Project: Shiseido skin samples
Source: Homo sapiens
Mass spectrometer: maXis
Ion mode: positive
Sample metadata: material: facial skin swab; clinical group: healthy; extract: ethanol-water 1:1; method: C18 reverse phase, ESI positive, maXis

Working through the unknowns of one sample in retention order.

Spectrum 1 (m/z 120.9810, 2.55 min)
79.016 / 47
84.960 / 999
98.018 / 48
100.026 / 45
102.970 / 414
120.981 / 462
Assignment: Reads as inorganic or metal-containing ion. This scan alone may not settle the call. Confidence 0.62.

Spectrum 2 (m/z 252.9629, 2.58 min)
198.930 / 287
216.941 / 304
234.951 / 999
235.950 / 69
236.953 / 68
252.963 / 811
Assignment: Reads as inorganic or metal-containing ion. Confidence 0.80.

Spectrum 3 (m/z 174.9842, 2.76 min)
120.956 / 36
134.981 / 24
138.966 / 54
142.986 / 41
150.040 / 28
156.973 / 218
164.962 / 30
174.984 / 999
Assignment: Reads as inorganic or metal-containing ion. This scan alone may not settle the call. Confidence 0.78.

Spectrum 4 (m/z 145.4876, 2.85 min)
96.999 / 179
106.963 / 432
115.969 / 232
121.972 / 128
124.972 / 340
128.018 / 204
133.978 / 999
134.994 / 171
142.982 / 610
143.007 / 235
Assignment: Reads as inorganic or metal-containing ion. Confidence 0.80.

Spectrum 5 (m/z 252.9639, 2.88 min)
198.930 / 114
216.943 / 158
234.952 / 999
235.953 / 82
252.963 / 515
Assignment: Reads as inorganic or metal-containing ion. Confidence 0.80.

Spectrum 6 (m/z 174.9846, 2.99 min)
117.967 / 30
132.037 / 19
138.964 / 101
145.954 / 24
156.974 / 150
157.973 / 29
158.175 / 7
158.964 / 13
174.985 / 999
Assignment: Reads as inorganic or metal-containing ion. Confidence 0.80.

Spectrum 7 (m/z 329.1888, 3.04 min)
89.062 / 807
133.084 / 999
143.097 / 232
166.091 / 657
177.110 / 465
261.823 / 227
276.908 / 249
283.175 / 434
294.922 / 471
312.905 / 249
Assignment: Ion formula probably C19H25N2O3+. This scan alone may not settle the call. Some main peaks are unassigned, so the spectrum may be mixed.

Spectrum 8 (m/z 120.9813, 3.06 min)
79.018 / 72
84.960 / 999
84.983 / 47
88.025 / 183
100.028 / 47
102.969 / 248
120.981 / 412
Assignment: Reads as inorganic or metal-containing ion. This scan alone may not settle the call. Confidence 0.76.

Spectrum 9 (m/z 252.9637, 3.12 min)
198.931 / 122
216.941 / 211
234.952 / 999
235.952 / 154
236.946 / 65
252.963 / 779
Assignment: Reads as inorganic or metal-containing ion. Confidence 0.80.

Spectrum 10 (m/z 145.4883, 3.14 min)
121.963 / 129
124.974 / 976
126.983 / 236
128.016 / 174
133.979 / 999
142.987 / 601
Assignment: Reads as inorganic or metal-containing ion. Confidence 0.80.

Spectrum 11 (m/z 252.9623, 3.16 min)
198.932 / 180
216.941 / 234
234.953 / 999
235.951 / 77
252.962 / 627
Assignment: Reads as inorganic or metal-containing ion. Confidence 0.80.

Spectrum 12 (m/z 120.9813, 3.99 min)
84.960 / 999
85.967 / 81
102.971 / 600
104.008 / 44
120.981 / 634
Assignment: Reads as inorganic or metal-containing ion. This scan alone may not settle the call. Confidence 0.77.

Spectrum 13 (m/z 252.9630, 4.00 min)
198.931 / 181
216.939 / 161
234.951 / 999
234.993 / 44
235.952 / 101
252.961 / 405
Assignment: Reads as inorganic or metal-containing ion. Confidence 0.80.

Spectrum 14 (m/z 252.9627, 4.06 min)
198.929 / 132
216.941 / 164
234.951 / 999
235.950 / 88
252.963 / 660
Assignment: Reads as inorganic or metal-containing ion. Confidence 0.80.

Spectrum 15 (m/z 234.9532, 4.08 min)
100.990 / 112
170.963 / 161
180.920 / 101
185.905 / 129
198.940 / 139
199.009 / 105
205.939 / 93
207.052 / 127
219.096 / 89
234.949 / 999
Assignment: Reads as inorganic or metal-containing ion. This scan alone may not settle the call. Confidence 0.59.

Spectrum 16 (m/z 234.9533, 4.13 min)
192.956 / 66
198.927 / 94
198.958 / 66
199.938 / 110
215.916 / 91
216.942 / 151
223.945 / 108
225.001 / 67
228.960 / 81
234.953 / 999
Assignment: Reads as inorganic or metal-containing ion. This scan alone may not settle the call. Confidence 0.78.

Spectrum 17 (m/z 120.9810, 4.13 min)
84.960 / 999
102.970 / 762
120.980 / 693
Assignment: Reads as inorganic or metal-containing ion. This scan alone may not settle the call. Confidence 0.73.

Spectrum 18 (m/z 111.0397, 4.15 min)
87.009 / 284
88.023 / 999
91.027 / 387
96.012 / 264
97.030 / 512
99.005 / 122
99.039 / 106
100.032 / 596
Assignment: No formula scored well. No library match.

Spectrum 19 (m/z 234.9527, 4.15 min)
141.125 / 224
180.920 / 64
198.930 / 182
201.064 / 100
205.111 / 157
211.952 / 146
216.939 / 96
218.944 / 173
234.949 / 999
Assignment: Reads as inorganic or metal-containing ion. This scan alone may not settle the call. Confidence 0.78.

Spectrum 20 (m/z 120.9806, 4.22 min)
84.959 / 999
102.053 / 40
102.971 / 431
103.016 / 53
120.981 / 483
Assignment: Likely calcium adduct ion: CaCH5O4+. This scan alone may not settle the call. Confidence 0.78.

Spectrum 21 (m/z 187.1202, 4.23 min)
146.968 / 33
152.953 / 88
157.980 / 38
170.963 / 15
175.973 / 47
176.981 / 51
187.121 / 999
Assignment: Ion formula probably C10H16N2Na+. Another ion of the same compound would help confirm this.

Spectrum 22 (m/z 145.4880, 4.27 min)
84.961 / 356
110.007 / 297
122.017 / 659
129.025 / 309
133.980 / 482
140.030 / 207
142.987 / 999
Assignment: Reads as inorganic or metal-containing ion. This scan alone may not settle the call. Confidence 0.76.

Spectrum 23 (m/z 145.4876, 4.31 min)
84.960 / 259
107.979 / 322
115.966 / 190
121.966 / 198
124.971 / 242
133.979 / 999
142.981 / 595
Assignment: Reads as inorganic or metal-containing ion. Confidence 0.80.

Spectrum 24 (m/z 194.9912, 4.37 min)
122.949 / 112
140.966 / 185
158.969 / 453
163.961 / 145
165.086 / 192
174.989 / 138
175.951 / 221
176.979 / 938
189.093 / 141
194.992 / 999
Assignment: Ion formula probably C6H4NaO6+. This scan alone may not settle the call. Confidence 0.73.

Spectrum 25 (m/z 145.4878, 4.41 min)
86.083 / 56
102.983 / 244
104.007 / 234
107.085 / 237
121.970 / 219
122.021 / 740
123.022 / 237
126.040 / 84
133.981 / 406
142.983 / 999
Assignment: Reads as inorganic or metal-containing ion. This scan alone may not settle the call. Confidence 0.65.

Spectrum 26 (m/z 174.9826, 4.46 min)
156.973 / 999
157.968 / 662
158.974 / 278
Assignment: Reads as inorganic or metal-containing ion. This scan alone may not settle the call. Confidence 0.73.

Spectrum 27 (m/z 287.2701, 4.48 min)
226.216 / 960 C14H28NO+ (C2H7NO lost)
227.218 / 172
270.243 / 176 C16H32NO2+ (NH3 lost)
287.270 / 999 C16H35N2O2+ precursor
Assignment: C16H35N2O2+; most likely C16H34N2O2 as [M+H]+. No structure assigned. This scan alone may not settle the call. Confidence 0.92.
Candidates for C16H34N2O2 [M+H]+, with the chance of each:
N-[2-(2-hydroxyethylamino)ethyl]dodecanamide, CCCCCCCCCCCC(=O)NCCNCCO, p=35%
none of these, p=65%

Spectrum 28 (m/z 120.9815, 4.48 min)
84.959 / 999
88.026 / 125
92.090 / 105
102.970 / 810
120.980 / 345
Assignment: Reads as inorganic or metal-containing ion. This scan alone may not settle the call. Confidence 0.76.

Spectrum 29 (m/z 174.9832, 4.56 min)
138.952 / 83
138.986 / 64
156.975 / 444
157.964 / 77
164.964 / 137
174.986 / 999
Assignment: Reads as inorganic or metal-containing ion. This scan alone may not settle the call. Confidence 0.77.

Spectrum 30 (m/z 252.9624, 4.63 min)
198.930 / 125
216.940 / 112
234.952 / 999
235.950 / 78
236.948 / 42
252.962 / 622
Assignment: Reads as inorganic or metal-containing ion. Confidence 0.80.

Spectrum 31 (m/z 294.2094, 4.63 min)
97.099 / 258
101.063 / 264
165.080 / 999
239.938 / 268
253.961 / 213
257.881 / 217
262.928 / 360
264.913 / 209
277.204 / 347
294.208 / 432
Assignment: Ion formula probably C17H28NO3+. This scan alone may not settle the call. Some main peaks are unassigned, so the spectrum may be mixed.

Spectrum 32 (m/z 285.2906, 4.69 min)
183.176 / 61 C12H23O+
240.232 / 935 C15H30NO+ (C2H7N lost)
241.234 / 75
285.291 / 999 C17H37N2O+ precursor
Assignment: [M+H]+ of C17H36N2O; probably N-[3-(Dimethylamino)propyl]dodecanamide, CCCCCCCCCCCC(=O)NCCCN(C)C or a near isomer. Class: Fatty Acyls. Confidence 0.88.
Candidates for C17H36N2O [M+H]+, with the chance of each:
N-[3-(Dimethylamino)propyl]dodecanamide, CCCCCCCCCCCC(=O)NCCCN(C)C, p=88%
none of these, p=12%

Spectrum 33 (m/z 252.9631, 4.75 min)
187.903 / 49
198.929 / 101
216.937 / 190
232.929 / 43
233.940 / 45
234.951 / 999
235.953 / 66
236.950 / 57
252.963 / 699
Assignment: Reads as inorganic or metal-containing ion. Confidence 0.80.

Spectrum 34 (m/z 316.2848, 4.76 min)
179.182 / 154
247.182 / 103
250.259 / 256
263.249 / 108
279.257 / 102
280.262 / 999 C18H34NO+ (2 H2O lost)
281.278 / 160
298.273 / 195 C18H36NO2+ (H2O lost)
305.123 / 100
316.284 / 198 C18H38NO3+ precursor
Assignment: Ion formula probably C18H38NO3+. Confidence 0.89.
